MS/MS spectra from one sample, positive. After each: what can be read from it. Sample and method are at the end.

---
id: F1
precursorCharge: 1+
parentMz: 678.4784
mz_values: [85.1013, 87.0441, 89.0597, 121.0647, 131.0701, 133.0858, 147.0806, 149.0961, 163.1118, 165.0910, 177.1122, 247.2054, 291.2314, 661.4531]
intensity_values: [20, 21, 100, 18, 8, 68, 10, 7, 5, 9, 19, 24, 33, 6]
[M+NH4]+ of C35H64O11; a weak lead is CCCCCCCCCc1ccc(OCCOCCOCCOCCOCCOCCOCCOCCOCCOCCO)cc1 or something close to it. Likely class: Phenol ethers. Estimated probability 0.52. Retention 5.6 min.
Structure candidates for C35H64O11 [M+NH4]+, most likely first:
  0.18 CCCCCCCCCc1ccc(OCCOCCOCCOCCOCCOCCOCCOCCOCCOCCO)cc1
  0.14 CCCCCCC(C)(C)c1ccc(OCCOCCOCCOCCOCCOCCOCCOCCOCCOCCO)cc1
  0.06 CC(C)CC(C)CC(C)c1ccc(OCCOCCOCCOCCOCCOCCOCCOCCOCCOCCO)cc1
  0.62 something else
Assigned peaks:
  m/z 85.1013 C6H13+
  m/z 87.0441 C4H7O2+
  m/z 89.0597 C4H9O2+
  m/z 121.0647 C8H9O+
  m/z 131.0701 C6H11O3+
  m/z 133.0858 C6H13O3+
  m/z 147.0806 C10H11O+
  m/z 149.0961 C10H13O+
  m/z 163.1118 C11H15O+
  m/z 165.0910 C10H13O2+
  m/z 177.1122 C8H17O4+
  m/z 247.2054 C17H27O+
  m/z 291.2314 C19H31O2+
  m/z 661.4531 C35H65O11+

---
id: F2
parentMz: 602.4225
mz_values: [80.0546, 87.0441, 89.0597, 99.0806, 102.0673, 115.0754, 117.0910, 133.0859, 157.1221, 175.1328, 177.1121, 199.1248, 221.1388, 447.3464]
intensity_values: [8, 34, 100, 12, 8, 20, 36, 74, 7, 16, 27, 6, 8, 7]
By mass alone: 157.1221 C9H17O2+, 133.0859 C6H13O3+, 117.0910 C6H13O2+, 115.0754 C6H11O2+, 99.0806 C6H11O+, 89.0597 C4H9O2+, 87.0441 C4H7O2+. Formula candidates: C30H61NNaO9+ (score 0.16, explains 87%). Retention 5.6 min.

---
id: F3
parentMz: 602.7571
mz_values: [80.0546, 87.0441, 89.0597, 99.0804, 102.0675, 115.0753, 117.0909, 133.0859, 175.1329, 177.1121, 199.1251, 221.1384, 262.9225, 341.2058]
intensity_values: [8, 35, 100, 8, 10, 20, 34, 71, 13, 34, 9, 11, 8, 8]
By mass alone: 133.0859 C6H13O3+, 117.0909 C6H13O2+, 115.0753 C6H11O2+, 99.0804 C6H11O+, 89.0597 C4H9O2+, 87.0441 C4H7O2+. Retention 5.6 min.

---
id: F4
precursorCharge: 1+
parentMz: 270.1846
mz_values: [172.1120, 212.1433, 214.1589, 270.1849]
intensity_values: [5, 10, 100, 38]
Likely formula C18H23NO ([M+H]+, ion C18H24NO+). Likely class: Indoles and derivatives. Estimated probability 0.88. Retention 5.6 min.
Assigned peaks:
  m/z 172.1120 C12H14N+
  m/z 212.1433 C15H18N+
  m/z 214.1589 C15H20N+
  m/z 270.1849 C18H24NO+ (precursor)

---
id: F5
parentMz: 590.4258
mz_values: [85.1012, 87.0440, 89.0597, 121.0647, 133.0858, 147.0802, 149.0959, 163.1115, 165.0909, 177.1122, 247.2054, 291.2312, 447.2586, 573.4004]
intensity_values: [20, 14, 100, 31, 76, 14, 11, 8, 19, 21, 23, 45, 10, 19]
[M+NH4]+ of C31H56O9; a weak lead is CCCCCCCCCc1ccc(OCCOCCOCCOCCOCCOCCOCCOCCO)cc1 or something close to it. Likely class: Phenol ethers. Estimated probability 0.52. Retention 5.6 min.
Structure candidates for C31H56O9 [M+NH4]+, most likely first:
  0.30 CCCCCCCCCc1ccc(OCCOCCOCCOCCOCCOCCOCCOCCO)cc1
  0.20 CCCCCCC(C)(C)c1ccc(OCCOCCOCCOCCOCCOCCOCCOCCO)cc1
  0.50 something else
Assigned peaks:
  m/z 85.1012 C6H13+
  m/z 87.0440 C4H7O2+
  m/z 121.0647 C8H9O+
  m/z 147.0802 C10H11O+
  m/z 149.0959 C10H13O+
  m/z 163.1115 C11H15O+
  m/z 165.0909 C10H13O2+
  m/z 247.2054 C17H27O+
  m/z 291.2312 C19H31O2+
  m/z 447.2586 C22H39O9+
  m/z 573.4004 C31H57O9+

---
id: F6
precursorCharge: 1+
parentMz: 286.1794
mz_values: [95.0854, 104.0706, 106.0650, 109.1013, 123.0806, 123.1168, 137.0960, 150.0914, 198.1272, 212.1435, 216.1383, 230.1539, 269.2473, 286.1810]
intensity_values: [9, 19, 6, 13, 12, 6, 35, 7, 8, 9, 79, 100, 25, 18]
Best ion formula, uncertain: C18H24NO2+. Estimated probability 0.85. Retention 5.6 min.
Assigned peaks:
  m/z 95.0854 C7H11+
  m/z 104.0706 C4H10NO2+
  m/z 106.0650 C7H8N+
  m/z 109.1013 C8H13+
  m/z 123.0806 C8H11O+
  m/z 123.1168 C9H15+
  m/z 137.0960 C9H13O+
  m/z 150.0914 C9H12NO+
  m/z 198.1272 C14H16N+
  m/z 212.1435 C15H18N+
  m/z 216.1383 C14H18NO+
  m/z 230.1539 C15H20NO+
  m/z 286.1810 C18H24NO2+ (precursor)

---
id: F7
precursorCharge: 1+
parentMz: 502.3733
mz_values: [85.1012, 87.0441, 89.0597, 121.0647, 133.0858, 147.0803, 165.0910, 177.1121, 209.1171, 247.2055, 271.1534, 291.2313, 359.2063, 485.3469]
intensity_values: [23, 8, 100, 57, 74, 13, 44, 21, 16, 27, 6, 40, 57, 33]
[M+NH4]+ of C27H48O7; a weak lead is CCCCCCCCCc1ccc(OCCOCCOCCOCCOCCOCCO)cc1 or something close to it. Likely class: Benzene and substituted derivatives. Estimated probability 0.51. Retention 5.6 min.
Structure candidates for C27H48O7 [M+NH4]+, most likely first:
  0.21 CCCCCCC(C)(C)c1ccc(OCCOCCOCCOCCOCCOCCO)cc1
  0.14 CCCCCCCCCc1ccc(OCCOCCOCCOCCOCCOCCO)cc1
  0.65 something else
Assigned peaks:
  m/z 85.1012 C6H13+
  m/z 87.0441 C4H7O2+
  m/z 121.0647 C8H9O+
  m/z 147.0803 C10H11O+
  m/z 165.0910 C10H13O2+
  m/z 209.1171 C12H17O3+
  m/z 247.2055 C17H27O+
  m/z 271.1534 C14H23O5+
  m/z 359.2063 C18H31O7+
  m/z 485.3469 C27H49O7+

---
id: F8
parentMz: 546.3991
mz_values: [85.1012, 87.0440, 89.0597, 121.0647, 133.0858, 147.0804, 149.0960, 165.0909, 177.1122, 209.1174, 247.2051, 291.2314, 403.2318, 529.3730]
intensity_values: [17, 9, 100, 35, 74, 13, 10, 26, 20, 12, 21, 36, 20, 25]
[M+NH4]+ of C29H52O8; a weak lead is CCCCCCCCCc1ccc(OCCOCCOCCOCCOCCOCCOCCO)cc1 or something close to it. Likely class: Benzene and substituted derivatives. Estimated probability 0.52. Retention 5.6 min.
Structure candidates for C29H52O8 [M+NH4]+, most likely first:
  0.22 CCCCCCCCCc1ccc(OCCOCCOCCOCCOCCOCCOCCO)cc1
  0.18 CCCCCCC(C)(C)c1ccc(OCCOCCOCCOCCOCCOCCOCCO)cc1
  0.60 something else
Assigned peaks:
  m/z 85.1012 C6H13+
  m/z 87.0440 C4H7O2+
  m/z 121.0647 C8H9O+
  m/z 147.0804 C10H11O+
  m/z 149.0960 C10H13O+
  m/z 165.0909 C10H13O2+
  m/z 209.1174 C12H17O3+
  m/z 247.2051 C17H27O+
  m/z 291.2314 C19H31O2+
  m/z 403.2318 C20H35O8+
  m/z 529.3730 C29H53O8+

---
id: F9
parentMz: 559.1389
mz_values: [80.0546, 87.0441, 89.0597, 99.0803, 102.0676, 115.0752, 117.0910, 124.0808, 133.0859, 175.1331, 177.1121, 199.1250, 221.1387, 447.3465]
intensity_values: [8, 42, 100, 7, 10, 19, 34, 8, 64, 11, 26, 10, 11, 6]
By mass alone: 133.0859 C6H13O3+, 117.0910 C6H13O2+, 115.0752 C6H11O2+, 99.0803 C6H11O+, 89.0597 C4H9O2+, 87.0441 C4H7O2+. Retention 5.6 min.

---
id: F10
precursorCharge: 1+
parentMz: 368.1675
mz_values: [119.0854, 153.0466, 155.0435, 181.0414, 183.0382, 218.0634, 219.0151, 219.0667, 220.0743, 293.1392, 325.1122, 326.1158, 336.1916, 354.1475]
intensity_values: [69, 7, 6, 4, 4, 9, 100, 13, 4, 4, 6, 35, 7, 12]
Best ion formula, uncertain: C22H26NO2S+. This scan alone may not settle the call. Much of the strong signal is not assigned to this ion. Retention 5.6 min.

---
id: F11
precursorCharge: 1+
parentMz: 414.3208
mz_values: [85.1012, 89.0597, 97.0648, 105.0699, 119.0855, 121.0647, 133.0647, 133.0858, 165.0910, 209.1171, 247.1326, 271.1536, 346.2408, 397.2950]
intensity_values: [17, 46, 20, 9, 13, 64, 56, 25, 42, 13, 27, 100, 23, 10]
Likely formula C23H40O5 ([M+NH4]+, ion C23H44NO5+). Estimated probability 0.96. Retention 5.6 min.
Structure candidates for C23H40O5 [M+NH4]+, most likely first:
  0.30 CCCCCCC(C)(C)c1ccc(OCCOCCOCCOCCO)cc1
  0.70 something else
Assigned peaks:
  m/z 85.1012 C6H13+
  m/z 97.0648 C6H9O+
  m/z 105.0699 C8H9+
  m/z 119.0855 C9H11+
  m/z 121.0647 C8H9O+
  m/z 133.0647 C9H9O+
  m/z 165.0910 C10H13O2+
  m/z 209.1171 C12H17O3+
  m/z 271.1536 C14H23O5+
  m/z 397.2950 C23H41O5+

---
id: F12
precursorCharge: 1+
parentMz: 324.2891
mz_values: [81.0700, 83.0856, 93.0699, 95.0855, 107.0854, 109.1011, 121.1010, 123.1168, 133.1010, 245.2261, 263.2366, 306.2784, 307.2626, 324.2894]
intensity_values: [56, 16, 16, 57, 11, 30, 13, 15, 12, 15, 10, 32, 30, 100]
Likely formula C20H37NO2 ([M+H]+, ion C20H38NO2+). Estimated probability 0.97. Retention 5.7 min.
Assigned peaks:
  m/z 81.0700 C6H9+
  m/z 83.0856 C6H11+
  m/z 93.0699 C7H9+
  m/z 95.0855 C7H11+
  m/z 107.0854 C8H11+
  m/z 109.1011 C8H13+
  m/z 121.1010 C9H13+
  m/z 123.1168 C9H15+
  m/z 133.1010 C10H13+
  m/z 245.2261 C18H29+
  m/z 263.2366 C18H31O+
  m/z 306.2784 C20H36NO+
  m/z 307.2626 C20H35O2+
  m/z 324.2894 C20H38NO2+ (precursor)

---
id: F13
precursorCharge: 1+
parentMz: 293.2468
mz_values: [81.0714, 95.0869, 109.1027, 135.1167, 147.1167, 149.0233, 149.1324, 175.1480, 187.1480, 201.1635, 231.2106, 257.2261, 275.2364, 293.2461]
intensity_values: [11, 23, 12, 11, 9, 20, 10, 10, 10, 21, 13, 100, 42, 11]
Likely formula C19H32O2 ([M+H]+, ion C19H33O2+). Estimated probability 0.87. Retention 5.7 min.
Assigned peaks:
  m/z 135.1167 C10H15+
  m/z 147.1167 C11H15+
  m/z 149.1324 C11H17+
  m/z 175.1480 C13H19+
  m/z 231.2106 C17H27+
  m/z 257.2261 C19H29+
  m/z 275.2364 C19H31O+
  m/z 293.2461 C19H33O2+ (precursor)

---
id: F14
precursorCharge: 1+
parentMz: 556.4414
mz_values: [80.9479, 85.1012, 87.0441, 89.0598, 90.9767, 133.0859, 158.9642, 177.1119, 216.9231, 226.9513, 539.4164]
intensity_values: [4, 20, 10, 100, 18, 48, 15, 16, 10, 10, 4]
[M+NH4]+ of C28H58O9; probably Octaethylene glycol monododecyl ether, CCCCCCCCCCCCOCCOCCOCCOCCOCCOCCOCCOCCO or a near isomer. Likely class: Organooxygen compounds. This scan alone may not settle the call. Estimated probability 0.71. Retention 5.8 min.
Structure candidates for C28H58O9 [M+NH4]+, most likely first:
  0.71 Octaethylene glycol monododecyl ether, CCCCCCCCCCCCOCCOCCOCCOCCOCCOCCOCCOCCO
  0.29 something else
Assigned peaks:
  m/z 85.1012 C6H13+
  m/z 87.0441 C4H7O2+
  m/z 89.0598 C4H9O2+
  m/z 133.0859 C6H13O3+
  m/z 177.1119 C8H17O4+

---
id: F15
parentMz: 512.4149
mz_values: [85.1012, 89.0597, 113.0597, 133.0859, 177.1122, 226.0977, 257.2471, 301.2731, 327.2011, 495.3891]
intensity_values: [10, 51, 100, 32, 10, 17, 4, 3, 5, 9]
[M+NH4]+ of C26H54O8; a weak lead is Dodecylheptaglycol, CCCCCCCCCCCCOCCOCCOCCOCCOCCOCCOCCO or something close to it. Likely class: Organooxygen compounds. Estimated probability 0.50. Retention 5.8 min.
Structure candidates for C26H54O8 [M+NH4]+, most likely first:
  0.39 Dodecylheptaglycol, CCCCCCCCCCCCOCCOCCOCCOCCOCCOCCOCCO
  0.61 something else
Assigned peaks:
  m/z 85.1012 C6H13+
  m/z 89.0597 C4H9O2+
  m/z 113.0597 C6H9O2+
  m/z 133.0859 C6H13O3+
  m/z 177.1122 C8H17O4+
  m/z 327.2011 C14H31O8+
  m/z 495.3891 C26H55O8+

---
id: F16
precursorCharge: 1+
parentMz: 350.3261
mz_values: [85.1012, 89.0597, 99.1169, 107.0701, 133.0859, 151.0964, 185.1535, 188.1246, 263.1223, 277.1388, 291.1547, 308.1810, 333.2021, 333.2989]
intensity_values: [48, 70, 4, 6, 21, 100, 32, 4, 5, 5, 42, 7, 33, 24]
[M+NH4]+ of C19H40O4; a weak lead is 2-[2-(2-tridecoxyethoxy)ethoxy]ethanol, CCCCCCCCCCCCCOCCOCCOCCO or something close to it. Likely class: Organooxygen compounds. Estimated probability 0.54. Retention 5.8 min.
Structure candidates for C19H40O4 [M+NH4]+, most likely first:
  0.54 2-[2-(2-tridecoxyethoxy)ethoxy]ethanol, CCCCCCCCCCCCCOCCOCCOCCO
  0.46 something else
Assigned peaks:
  m/z 85.1012 C6H13+
  m/z 99.1169 C7H15+
  m/z 107.0701 C4H11O3+
  m/z 151.0964 C6H15O4+
  m/z 185.1535 C11H21O2+
  m/z 333.2989 C19H41O4+

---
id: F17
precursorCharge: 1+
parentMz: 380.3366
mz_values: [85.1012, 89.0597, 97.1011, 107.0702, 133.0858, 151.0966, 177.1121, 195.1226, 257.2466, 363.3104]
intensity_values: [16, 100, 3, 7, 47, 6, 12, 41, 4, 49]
[M+NH4]+ of C20H42O5; probably 3,6,9,12-Tetraoxatetracosan-1-ol, CCCCCCCCCCCCOCCOCCOCCOCCO or a near isomer. Likely class: Organooxygen compounds. Estimated probability 0.83. Retention 5.8 min.
Structure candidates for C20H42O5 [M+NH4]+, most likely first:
  0.83 3,6,9,12-Tetraoxatetracosan-1-ol, CCCCCCCCCCCCOCCOCCOCCOCCO
  0.06 2-[2-[2-[2-(3-methylundecoxy)ethoxy]ethoxy]ethoxy]ethanol, CCCCCCCCC(C)CCOCCOCCOCCOCCO
  0.11 something else
Assigned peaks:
  m/z 85.1012 C6H13+
  m/z 107.0702 C4H11O3+
  m/z 151.0966 C6H15O4+
  m/z 195.1226 C8H19O5+
  m/z 363.3104 C20H43O5+

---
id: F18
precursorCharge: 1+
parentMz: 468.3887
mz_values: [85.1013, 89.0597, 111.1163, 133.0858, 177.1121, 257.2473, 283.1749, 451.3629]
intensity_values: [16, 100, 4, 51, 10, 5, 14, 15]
Likely formula C24H50O7 ([M+NH4]+, ion C24H54NO7+). Likely class: Organooxygen compounds. Estimated probability 0.82. Retention 5.8 min.
Structure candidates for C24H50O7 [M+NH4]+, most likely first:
  0.38 Hexaethylene glycol monododecyl ether, CCCCCCCCCCCCOCCOCCOCCOCCOCCOCCO
  0.05 CCCCCCCCCCC(C)OCCOCCOCCOCCOCCOCCO (in silico)
  0.57 something else
Assigned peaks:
  m/z 85.1013 C6H13+
  m/z 111.1163 C8H15+
  m/z 257.2473 C16H33O2+
  m/z 283.1749 C12H27O7+
  m/z 451.3629 C24H51O7+

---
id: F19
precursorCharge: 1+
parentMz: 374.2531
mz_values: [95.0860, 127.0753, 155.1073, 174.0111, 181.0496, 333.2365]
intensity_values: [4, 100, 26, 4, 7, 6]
Likely formula C19H32O6 ([M+NH4]+, ion C19H36NO6+). This scan alone may not settle the call. Estimated probability 0.70. Retention 5.8 min.
Assigned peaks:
  m/z 95.0860 C7H11+
  m/z 127.0753 C7H11O2+
  m/z 155.1073 C9H15O2+
  m/z 181.0496 C9H9O4+

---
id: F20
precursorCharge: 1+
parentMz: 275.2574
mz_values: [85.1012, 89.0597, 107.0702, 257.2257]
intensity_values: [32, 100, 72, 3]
[M+H]+ of C16H34O3; probably 2-(2-dodecoxyethoxy)ethanol, CCCCCCCCCCCCOCCOCCO or a near isomer. Likely class: Organooxygen compounds. Estimated probability 0.76. Retention 5.8 min.
Structure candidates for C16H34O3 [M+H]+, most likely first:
  0.76 2-(2-dodecoxyethoxy)ethanol, CCCCCCCCCCCCOCCOCCO
  0.24 something else
Assigned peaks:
  m/z 85.1012 C6H13+
  m/z 107.0702 C4H11O3+

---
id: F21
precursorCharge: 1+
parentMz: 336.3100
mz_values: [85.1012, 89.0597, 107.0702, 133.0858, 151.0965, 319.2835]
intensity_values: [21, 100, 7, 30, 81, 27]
[M+NH4]+ of C18H38O4; probably Triethylene Glycol Monododecyl Ether, CCCCCCCCCCCCOCCOCCOCCO or a near isomer. Likely class: Organooxygen compounds. Estimated probability 0.72. Retention 5.8 min.
Structure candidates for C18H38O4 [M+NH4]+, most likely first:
  0.72 Triethylene Glycol Monododecyl Ether, CCCCCCCCCCCCOCCOCCOCCO
  0.06 2-[2-[2-(10-methylundecoxy)ethoxy]ethoxy]ethanol, CC(C)CCCCCCCCCOCCOCCOCCO
  0.05 2-[2-[2-(3-methylundecoxy)ethoxy]ethoxy]ethanol, CCCCCCCCC(C)CCOCCOCCOCCO
  0.04 2-[2-[2-(9-methylundecoxy)ethoxy]ethoxy]ethanol, CCC(C)CCCCCCCCOCCOCCOCCO
  0.03 2-[2-[2-(5-methylundecoxy)ethoxy]ethoxy]ethanol, CCCCCCC(C)CCCCOCCOCCOCCO
  0.10 something else
Assigned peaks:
  m/z 85.1012 C6H13+
  m/z 107.0702 C4H11O3+
  m/z 151.0965 C6H15O4+
  m/z 319.2835 C18H39O4+

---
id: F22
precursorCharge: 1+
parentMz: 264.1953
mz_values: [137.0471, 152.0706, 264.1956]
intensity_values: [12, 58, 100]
Likely formula C16H25NO2 ([M+H]+, ion C16H26NO2+). Estimated probability 0.85. Retention 5.8 min.
Assigned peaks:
  m/z 137.0471 C7H7NO2+•
  m/z 152.0706 C8H10NO2+
  m/z 264.1956 C16H26NO2+ (precursor)

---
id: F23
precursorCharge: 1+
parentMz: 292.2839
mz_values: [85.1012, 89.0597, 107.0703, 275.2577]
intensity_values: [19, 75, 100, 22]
[M+NH4]+ of C16H34O3; a weak lead is 2-(2-dodecoxyethoxy)ethanol, CCCCCCCCCCCCOCCOCCO or something close to it. Likely class: Organooxygen compounds. Estimated probability 0.54. Retention 5.8 min.
Structure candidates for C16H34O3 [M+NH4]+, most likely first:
  0.54 2-(2-dodecoxyethoxy)ethanol, CCCCCCCCCCCCOCCOCCO
  0.04 2-[2-(10-methylundecoxy)ethoxy]ethanol, CC(C)CCCCCCCCCOCCOCCO
  0.03 2-[2-(9-methylundecoxy)ethoxy]ethanol, CCC(C)CCCCCCCCOCCOCCO
  0.39 something else
Assigned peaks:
  m/z 85.1012 C6H13+
  m/z 107.0703 C4H11O3+
  m/z 275.2577 C16H35O3+

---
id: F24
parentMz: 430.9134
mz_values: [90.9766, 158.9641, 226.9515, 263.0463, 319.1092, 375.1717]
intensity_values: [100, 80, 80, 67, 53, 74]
Probably not a sample metabolite as such: salt cluster ion, C6H6O12Na7+. Estimated probability 0.84. Retention 5.9 min.

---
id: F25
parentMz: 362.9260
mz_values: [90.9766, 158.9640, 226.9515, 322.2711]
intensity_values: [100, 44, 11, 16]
Probably not a sample metabolite as such: salt cluster ion, C2H9O10SNa6+. Estimated probability 0.97. Retention 5.9 min.

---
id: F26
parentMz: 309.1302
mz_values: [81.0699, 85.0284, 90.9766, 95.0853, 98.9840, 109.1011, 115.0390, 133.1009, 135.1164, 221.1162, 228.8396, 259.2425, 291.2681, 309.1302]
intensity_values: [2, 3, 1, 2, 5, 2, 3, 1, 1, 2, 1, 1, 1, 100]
Likely formula C14H22O6 ([M+Na]+, ion C14H22NaO6+). Estimated probability 0.82. Retention 5.9 min.
Assigned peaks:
  m/z 81.0699 C6H9+
  m/z 85.0284 C4H5O2+
  m/z 95.0853 C7H11+
  m/z 109.1011 C8H13+
  m/z 115.0390 C5H7O3+
  m/z 133.1009 C10H13+
  m/z 135.1164 C10H15+
  m/z 221.1162 C13H17O3+
  m/z 309.1302 C14H22NaO6+ (precursor)

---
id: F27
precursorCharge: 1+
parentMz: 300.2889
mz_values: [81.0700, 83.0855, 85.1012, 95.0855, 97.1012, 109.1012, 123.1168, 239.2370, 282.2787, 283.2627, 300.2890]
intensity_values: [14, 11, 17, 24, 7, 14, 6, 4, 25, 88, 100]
[M+H]+ of C18H37NO2; probably Palmitoylethanolamide, CCCCCCCCCCCCCCCC(=O)NCCO or a near isomer. Likely class: Organonitrogen compounds. Estimated probability 0.76. Retention 5.9 min.
Structure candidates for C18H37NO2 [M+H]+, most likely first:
  0.76 Palmitoylethanolamide, CCCCCCCCCCCCCCCC(=O)NCCO
  0.04 2-aminoethyl hexadecanoate, CCCCCCCCCCCCCCCC(=O)OCCN
  0.20 something else
Assigned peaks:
  m/z 81.0700 C6H9+
  m/z 83.0855 C6H11+
  m/z 85.1012 C6H13+
  m/z 95.0855 C7H11+
  m/z 97.1012 C7H13+
  m/z 109.1012 C8H13+
  m/z 123.1168 C9H15+
  m/z 239.2370 C16H31O+
  m/z 282.2787 C18H36NO+
  m/z 283.2627 C18H35O2+
  m/z 300.2890 C18H38NO2+ (precursor)

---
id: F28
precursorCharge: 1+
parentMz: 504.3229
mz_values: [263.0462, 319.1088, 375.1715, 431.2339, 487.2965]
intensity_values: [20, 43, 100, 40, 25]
Tentatively CC(C)(C)c1cc2c(c(C(C)(C)C)c1)OP(=O)(O)Oc1c(cc(C(C)(C)C)cc1C(C)(C)C)C2 (C29H43O4P, [M+NH4]+). Estimated probability 0.63. Retention 5.9 min.
Structure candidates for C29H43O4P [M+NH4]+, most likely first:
  0.63 CC(C)(C)c1cc2c(c(C(C)(C)C)c1)OP(=O)(O)Oc1c(cc(C(C)(C)C)cc1C(C)(C)C)C2
  0.37 something else
Assigned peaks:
  m/z 263.0462 C13H12O4P+
  m/z 319.1088 C17H20O4P+
  m/z 375.1715 C21H28O4P+
  m/z 431.2339 C25H36O4P+
  m/z 487.2965 C29H44O4P+

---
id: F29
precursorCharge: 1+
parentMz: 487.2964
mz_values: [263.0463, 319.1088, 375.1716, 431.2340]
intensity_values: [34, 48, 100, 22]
Tentatively CC(C)(C)c1cc2c(c(C(C)(C)C)c1)OP(=O)(O)Oc1c(cc(C(C)(C)C)cc1C(C)(C)C)C2 (C29H43O4P, [M+H]+). Likely class: Organic phosphoric acids and derivatives. Estimated probability 0.54. Retention 5.9 min.
Structure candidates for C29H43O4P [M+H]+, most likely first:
  0.54 CC(C)(C)c1cc2c(c(C(C)(C)C)c1)OP(=O)(O)Oc1c(cc(C(C)(C)C)cc1C(C)(C)C)C2
  0.04 CC(C)(C)c1ccc2c(C(C)(C)C)c1Cc1c(C(C)(C)C)ccc(c1C(C)(C)C)OP(=O)(O)O2
  0.04 COP1(=O)Oc2c(cc(C(C)(C)C)cc2C(C)(C)C)-c2cc(C(C)(C)C)cc(C(C)(C)C)c2O1
  0.04 CC(C)(C)c1cc2c(c(C(C)(C)C)c1)Cc1c(cc(C(C)(C)C)cc1C(C)(C)C)OP(=O)(O)O2
  0.34 something else
Assigned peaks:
  m/z 263.0463 C13H12O4P+
  m/z 319.1088 C17H20O4P+
  m/z 375.1716 C21H28O4P+
  m/z 431.2340 C25H36O4P+

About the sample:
Species: Homo sapiens
MS platform: Q Exactive
Preparation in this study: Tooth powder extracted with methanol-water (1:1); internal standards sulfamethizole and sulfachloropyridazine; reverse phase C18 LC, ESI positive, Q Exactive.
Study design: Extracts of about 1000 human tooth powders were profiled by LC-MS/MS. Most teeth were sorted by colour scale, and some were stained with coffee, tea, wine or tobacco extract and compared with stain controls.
Sample metadata: method: C18 reverse phase, ESI positive, Q Exactive; extract: methanol-water (1:1); material: tooth powder; clinical group: no disease reported
Title: phase2 1000 teeth
Keywords: Teeth, Stains
Repository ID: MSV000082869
